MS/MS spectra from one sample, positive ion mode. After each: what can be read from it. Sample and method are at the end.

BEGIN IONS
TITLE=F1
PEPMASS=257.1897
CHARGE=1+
257.1895 100 precursor
239.1792 19 C18H23+ (loss of H2O)
211.1486 28 C16H19+ (loss of C2H6O)
185.1326 37 C14H17+ (loss of C4H8O)
183.1169 14 C14H15+ (loss of C4H10O)
173.1325 10 C13H17+ (loss of C5H8O)
171.1161 15
169.1006 13 C13H13+ (loss of C5H12O)
159.1169 36 C12H15+ (loss of C6H10O)
157.1012 12 C12H13+
155.0852 10 C12H11+
153.0182 20
145.1010 26 C11H13+
143.0854 17 C11H11+
140.0680 52
131.0856 15 C10H11+
131.0490 15 C9H7O+
99.0808 12 C6H11O+
END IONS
The ion is C18H25O+. tR 5.2 min.

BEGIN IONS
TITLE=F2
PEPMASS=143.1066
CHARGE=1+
143.1067 4 precursor
128.0623 2
120.0237 9
102.9704 3
97.1016 2
97.0079 3
88.0236 8
84.9602 13
83.0860 2
79.0185 12
74.0324 2
73.0291 100 C3H5O2+ (loss of C5H10)
71.0497 2
67.0550 1
60.9585 2
56.9655 2
55.0551 5 C4H7+ (loss of C4H8O2)
55.0186 12 C3H3O+ (loss of C5H12O)
END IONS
Likely formula C8H14O2 ([M+H]+, ion C8H15O2+). tR 4.7 min.

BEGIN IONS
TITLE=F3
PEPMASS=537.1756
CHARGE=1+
532.6750 6
399.1448 10 C22H23O7+
367.1181 10 C21H19O6+
339.1206 11
245.0808 100 C14H13O4+
223.1140 6
181.0495 8 C9H9O4+
177.0552 6 C10H9O3+
167.0701 28 C9H11O3+
137.0591 8 C8H9O2+
121.0286 45 C7H5O2+
111.0822 6
107.0497 8 C7H7O+
70.9755 6
50.9218 4
END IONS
Likely formula C29H28O10 ([M+H]+, ion C29H29O10+). tR 4.8 min.

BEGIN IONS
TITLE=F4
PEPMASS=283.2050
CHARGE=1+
283.2048 100 precursor
255.2097 14
223.1488 15 C17H19+ (loss of C3H8O)
195.1178 11 C15H15+ (loss of C5H12O)
185.1321 17 C14H17+ (loss of C6H10O)
183.1171 9 C14H15+
173.1322 17 C13H17+
169.1012 10 C13H13+
157.1010 11 C12H13+
145.1010 41 C11H13+
143.0853 10 C11H11+
109.1020 11 C8H13+
107.0856 9 C8H11+
95.0861 18 C7H11+
91.0548 10 C7H7+
83.0863 11 C6H11+
81.0704 9 C6H9+
67.0549 11 C5H7+
END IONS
Ion formula probably C20H27O+. tR 5.4 min.

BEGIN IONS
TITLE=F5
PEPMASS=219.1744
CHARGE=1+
219.1742 100 precursor
201.1634 19 C15H21+ (loss of H2O)
201.1265 12
185.1009 21
176.0954 50
173.1326 18 C13H17+ (loss of C2H6O)
159.1170 12 C12H15+ (loss of C3H8O)
145.1011 15 C11H13+ (loss of C4H10O)
135.0804 20 C9H11O+ (loss of C6H12)
131.0858 15 C10H11+ (loss of C5H12O)
121.1014 17 C9H13+ (loss of C6H10O)
121.0649 13 C8H9O+ (loss of C7H14)
119.0859 16 C9H11+
107.0855 14 C8H11+
95.0860 12 C7H11+
93.0702 16 C7H9+
81.0706 13 C6H9+
67.0550 10 C5H7+
END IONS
The ion is C15H23O+. tR 5.0 min.

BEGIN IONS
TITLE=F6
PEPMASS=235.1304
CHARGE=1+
235.1303 100 precursor
231.0897 9
213.0790 13
189.0426 7
171.0327 6
161.1320 5 C12H17+ (loss of H3NaO3)
147.1169 7 C11H15+ (loss of CH5NaO3)
147.0805 8 C10H11O+ (loss of C2H9NaO2)
133.1016 4 C10H13+
121.1011 4 C9H13+
119.0855 7 C9H11+
107.9295 4
95.0862 5 C7H11+
93.0704 5 C7H9+
91.0544 5 C7H7+
81.0705 6 C6H9+
59.0503 3
56.9656 9
END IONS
The ion is C12H20NaO3+. This ion alone may not settle the call. tR 4.7 min.

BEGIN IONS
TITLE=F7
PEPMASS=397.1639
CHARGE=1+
397.1650 46 precursor
365.1013 14
357.2013 5
328.0891 7
327.0859 40 C18H15O6+ (loss of C5H10)
246.1204 10
245.1168 100 C15H17O3+
205.0497 9 C11H9O4+
189.0538 7
177.0546 12 C10H9O3+
175.0389 89 C10H7O3+
165.0546 12 C9H9O3+
163.0385 22 C9H7O3+
151.0390 20 C8H7O3+
147.0441 12 C9H7O2+
125.0955 6 C8H13O+
123.0439 20 C7H7O2+
95.0856 6 C7H11+
END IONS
Likely formula C23H24O6 ([M+H]+, ion C23H25O6+). tR 4.6 min.

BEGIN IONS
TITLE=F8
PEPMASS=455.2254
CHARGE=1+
455.2248 100 precursor
384.6590 2
275.7328 1
267.1199 15 C12H20NaO5+
245.1383 6 C12H21O5+
211.0937 26 C9H16NaO4+
189.1120 5 C9H17O4+
186.7740 2
175.0963 3 C8H15O4+
127.0742 1
125.0959 6 C8H13O+
111.0813 2 C7H11O+
107.0859 1 C8H11+
97.1015 4 C7H13+
83.0860 4 C6H11+
67.0550 2 C5H7+
55.0550 2 C4H7+
END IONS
Ion formula probably C21H36NaO9+. tR 4.6 min.

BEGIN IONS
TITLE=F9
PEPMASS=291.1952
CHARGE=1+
291.1949 100 precursor
273.1844 24
245.1900 14 C17H25O+ (loss of CH2O2)
231.1740 45 C16H23O+ (loss of C2H4O2)
213.1634 16 C16H21+ (loss of C2H6O3)
207.1376 22 C13H19O2+ (loss of C5H8O)
179.1066 15 C11H15O2+
137.0960 17 C9H13O+
123.0806 43 C8H11O+
121.1013 55 C9H13+
109.1015 18 C8H13+
109.0651 18 C7H9O+
107.0858 13 C8H11+
95.0496 17 C6H7O+
85.0653 57 C5H9O+
81.0704 13 C6H9+
67.0549 17 C5H7+
57.0707 48 C4H9+
END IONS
Likely formula C18H26O3 ([M+H]+, ion C18H27O3+). tR 5.6 min.
Chance of each structure for C18H26O3 [M+H]+: COC(=O)C1(C)CCCC2(C)C3CCC(=O)C=C3CCC12 (0.28); COC(=O)C1(C)CCCC2(C)C3=CC(=O)CCC3CCC12 (0.06); C=C1CCC2C(C(=O)OC)CCCC2(C)C1C=CC(C)=O (0.05); not listed (0.61)

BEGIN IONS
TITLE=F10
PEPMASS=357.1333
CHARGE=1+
357.1323 100 precursor
339.1914 33
325.1065 28
313.1041 29
203.0700 37 C12H11O3+
177.0543 30 C10H9O3+
175.0755 31 C11H11O2+
161.0605 26 C10H9O2+
149.0600 51 C9H9O2+
137.0592 58 C8H9O2+
131.0482 35
125.0966 27 C8H13O+
81.0705 25 C6H9+
77.9421 23
END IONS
Ion formula probably C20H21O6+. tR 5.0 min.

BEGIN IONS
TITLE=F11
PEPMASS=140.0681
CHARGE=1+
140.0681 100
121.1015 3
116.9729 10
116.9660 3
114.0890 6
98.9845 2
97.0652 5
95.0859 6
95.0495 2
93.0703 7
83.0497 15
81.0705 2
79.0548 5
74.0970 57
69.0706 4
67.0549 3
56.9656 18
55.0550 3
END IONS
Ion formula probably C5H11NNaO2+. This spectrum alone may not be enough to confirm it. tR 4.7 min.

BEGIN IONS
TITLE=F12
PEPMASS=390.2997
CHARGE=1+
390.3034 5 precursor
367.1798 17
350.1703 3
349.1690 25
344.1956 4
331.1588 6
318.6771 3
290.2115 6 C18H28NO2+
262.2028 3
259.1303 3
219.1933 5
218.1902 100 C15H24N+
218.1687 5
201.9585 3
199.1653 3
149.0235 3
127.0750 3
90.9086 3
END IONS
Ion formula probably C24H40NO3+. tR 5.3 min.

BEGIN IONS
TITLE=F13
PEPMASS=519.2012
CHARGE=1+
337.1072 11 C20H17O5+
309.1116 16
295.0959 29
277.0847 17
263.0702 17 C17H11O3+
249.0920 6 C17H13O2+
230.9865 7
178.0586 9
177.0545 100 C10H9O3+
165.0910 11 C10H13O2+
151.0078 6
145.0283 18 C9H5O2+
137.0596 40 C8H9O2+
133.0648 23 C9H9O+
133.0559 6
131.0498 6 C9H7O+
108.1118 5
105.0702 7 C8H9+
END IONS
Ion formula probably C30H31O8+. tR 5.6 min.

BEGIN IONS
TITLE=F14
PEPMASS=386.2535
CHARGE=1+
386.2521 39 precursor
369.2452 9
368.2428 100 C20H34NO5+ (loss of H2O)
337.1061 13
282.2063 11 C16H28NO3+
270.1693 10
224.1637 9
206.1541 9 C13H20NO+
191.0699 16 C11H11O3+
184.1335 9 C10H18NO2+
181.0496 13 C9H9O4+
175.0744 8
167.0702 30 C9H11O3+
151.0386 8 C8H7O3+
138.1278 39 C9H16N+
137.0598 30 C8H9O2+
87.0446 20 C4H7O2+
71.0861 15 C5H11+
END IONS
Likely formula C20H35NO6 ([M+H]+, ion C20H36NO6+). A better scan would help confirm this. tR 4.5 min.

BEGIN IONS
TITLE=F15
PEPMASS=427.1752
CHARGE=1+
347.2917 6
275.1276 100 C16H19O4+
195.1005 7
177.0553 27 C10H9O3+
165.0543 22 C9H9O3+
147.0441 30 C9H7O2+
123.0440 62 C7H7O2+
99.0811 21 C6H11O+
79.9965 5
77.0369 5
71.0862 22 C5H11+
55.0782 5
END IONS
Ion formula probably C24H27O7+. tR 5.0 min.

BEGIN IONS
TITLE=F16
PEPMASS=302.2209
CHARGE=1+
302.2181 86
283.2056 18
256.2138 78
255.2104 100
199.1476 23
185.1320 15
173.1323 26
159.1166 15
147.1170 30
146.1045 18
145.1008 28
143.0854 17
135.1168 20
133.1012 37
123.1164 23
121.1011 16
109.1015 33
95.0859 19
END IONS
By mass alone: 173.1323 C13H17+, 147.1170 C11H15+, 143.0854 C11H11+, 135.1168 C10H15+, 133.1012 C10H13+, 121.1011 C9H13+, 109.1015 C8H13+, 95.0859 C7H11+. No formula scored well. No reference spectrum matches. tR 5.3 min.

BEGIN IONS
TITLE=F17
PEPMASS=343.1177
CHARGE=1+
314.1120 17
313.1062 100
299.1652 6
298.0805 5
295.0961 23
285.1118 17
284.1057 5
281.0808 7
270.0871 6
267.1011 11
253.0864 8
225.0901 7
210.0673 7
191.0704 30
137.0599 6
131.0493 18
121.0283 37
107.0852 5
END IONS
Ion formula probably C19H19O6+. tR 4.7 min.

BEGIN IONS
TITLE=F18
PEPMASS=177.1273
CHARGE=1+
177.1273 100 precursor
159.1168 17 C12H15+ (loss of H2O)
149.0597 27
145.0285 88
131.0856 16 C10H11+ (loss of C2H6O)
121.1013 33 C9H13+ (loss of C3H4O)
121.0649 16 C8H9O+ (loss of C4H8)
119.0491 17 C8H7O+ (loss of C4H10)
117.0702 20 C9H9+ (loss of C3H8O)
117.0338 28
107.0858 26 C8H11+ (loss of C4H6O)
106.0419 17 C7H6O+•
95.0859 21 C7H11+ (loss of C5H6O)
93.0703 40 C7H9+ (loss of C5H8O)
91.0548 21 C7H7+ (loss of C5H10O)
81.0704 28 C6H9+ (loss of C6H8O)
79.0549 20 C6H7+ (loss of C6H10O)
67.0549 17 C5H7+
END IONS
The ion is C12H17O+. tR 5.2 min.

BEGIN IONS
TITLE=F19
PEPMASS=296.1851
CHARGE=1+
296.1852 100 precursor
278.2189 23
277.2158 55
260.1639 70
151.1118 19 C10H15O+
148.0758 66 C9H10NO+
137.0962 23 C9H13O+
135.1167 21 C10H15+
123.0805 23 C8H11O+
111.0805 20 C7H11O+
109.1013 30 C8H13+
107.0859 30 C8H11+
95.0859 37 C7H11+
93.0705 29 C7H9+
81.0705 22 C6H9+
71.0861 21 C5H11+
69.0705 29 C5H9+
67.0550 31 C5H7+
END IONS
Ion formula probably C16H26NO4+. tR 4.8 min.

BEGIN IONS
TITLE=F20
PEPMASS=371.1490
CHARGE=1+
353.1717 4
340.1281 15
339.1553 7
339.1224 100 C20H19O5+ (loss of CH4O)
331.1838 3
321.1112 12
311.1278 13 C19H19O4+ (loss of C2H4O2)
296.1032 6
295.0964 6 C18H15O4+ (loss of C3H8O2)
293.1169 10 C19H17O3+ (loss of C2H6O3)
281.0805 3
280.0718 5
277.0843 4
266.0935 8
265.0857 11 C17H13O3+
249.0912 8 C17H13O2+
167.0706 3
147.0800 3
END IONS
Likely formula C21H22O6 ([M+H]+, ion C21H23O6+). tR 4.9 min.

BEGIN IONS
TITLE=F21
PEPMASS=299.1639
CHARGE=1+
299.1637 69 precursor
253.1948 100
253.1585 43 C18H21O+ (loss of CH2O2)
211.1480 40 C16H19+ (loss of C3H4O3)
197.1322 37 C15H17+
183.1164 16 C14H15+
171.1167 37 C13H15+
169.1006 15 C13H13+
159.1164 16 C12H15+
155.0854 86 C12H11+
147.1169 15 C11H15+
145.1011 24 C11H13+
133.1012 16 C10H13+
131.0855 46 C10H11+
121.1013 31 C9H13+
109.1013 18 C8H13+
107.0857 32 C8H11+
95.0861 16 C7H11+
END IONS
The ion is C19H23O3+. tR 4.6 min.
Chance of each structure for C19H22O3 [M+H]+: CC(=O)c1ccc2c(c1)C1C(=O)OCC3(C)CCCC2(C)C13 (0.07); CC(C)c1ccc2c(c1)C(=O)CC1C3(C)CCCC21OC3=O (0.04); not listed (0.89)

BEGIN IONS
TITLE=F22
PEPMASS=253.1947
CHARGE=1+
253.1948 100 precursor
238.1716 14 C18H22+•
225.1629 9
211.1474 19
198.1356 6
197.1318 39
183.1167 14 C14H15+ (loss of C5H10)
171.1173 10 C13H15+ (loss of C6H10)
169.1011 15 C13H13+ (loss of C6H12)
159.1172 6 C12H15+ (loss of C7H10)
157.1013 8 C12H13+ (loss of C7H12)
155.0854 15 C12H11+ (loss of C7H14)
133.1010 7 C10H13+
121.1013 7 C9H13+
95.0859 8 C7H11+
81.0702 11 C6H9+
71.0861 5 C5H11+
69.0705 5 C5H9+
END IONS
The ion is C19H25+. tR 5.2 min.

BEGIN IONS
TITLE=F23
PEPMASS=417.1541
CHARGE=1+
417.1581 12 precursor
387.1419 9
386.9382 8
263.0910 7 C14H15O5+
233.0800 14
191.0701 27 C11H11O3+
181.0494 59 C9H9O4+
173.0601 10 C11H9O2+
168.0742 11
167.0703 100 C9H11O3+
145.0649 9 C10H9O+
107.0494 8 C7H7O+
END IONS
[M+H-H2O]+ of C22H26O9; best candidate, uncertain: Ciwujiatone, COc1cc(C(=O)C2COC(c3cc(OC)c(O)c(OC)c3)C2CO)cc(OC)c1O. tR 5.1 min.
Chance of each structure for C22H26O9 [M+H-H2O]+: Ciwujiatone, COc1cc(C(=O)C2COC(c3cc(OC)c(O)c(OC)c3)C2CO)cc(OC)c1O (0.58); COc1cc(C2OCC3C2COC3(O)c2cc(OC)c(O)c(OC)c2)cc(OC)c1O (in silico) (0.03); not listed (0.39)

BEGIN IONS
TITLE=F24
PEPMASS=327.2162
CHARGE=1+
291.1949 100
284.1367 35
193.1223 66 C12H17O2+
155.1067 73 C9H15O2+
149.0962 47 C10H13O+
137.0595 48 C8H9O2+
131.0854 36 C10H11+
109.1018 64 C8H13+
107.0860 59 C8H11+
99.0807 86 C6H11O+
95.0858 97 C7H11+
93.0703 43 C7H9+
91.0549 35 C7H7+
83.0861 34 C6H11+
81.0704 53 C6H9+
71.0862 58 C5H11+
67.0548 39 C5H7+
55.0551 34 C4H7+
END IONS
Ion formula probably C18H31O5+. tR 4.7 min.

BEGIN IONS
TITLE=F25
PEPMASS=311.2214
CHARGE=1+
311.2209 43 precursor
293.2107 100
275.2002 35 C18H27O2+ (loss of 2 H2O)
155.1065 20 C9H15O2+
151.1118 28 C10H15O+
141.0911 20 C8H13O2+
139.1118 78 C9H15O+
111.0808 67 C7H11O+
109.1015 48 C8H13+
99.0809 35 C6H11O+
97.0651 24 C6H9O+
95.0860 33 C7H11+
93.0704 23 C7H9+
83.0862 28 C6H11+
71.0862 58 C5H11+
67.0549 37 C5H7+
55.0550 23 C4H7+
55.0186 29 C3H3O+
END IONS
The ion is C18H31O4+. tR 4.8 min.

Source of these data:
Instrument: Q Exactive
Study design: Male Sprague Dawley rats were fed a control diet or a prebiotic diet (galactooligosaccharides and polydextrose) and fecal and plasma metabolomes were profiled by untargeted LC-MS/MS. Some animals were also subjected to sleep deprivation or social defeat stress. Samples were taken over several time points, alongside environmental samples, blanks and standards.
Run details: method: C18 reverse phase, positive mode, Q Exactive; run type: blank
Project: ONR Primary - Stool and Plasma
Keywords: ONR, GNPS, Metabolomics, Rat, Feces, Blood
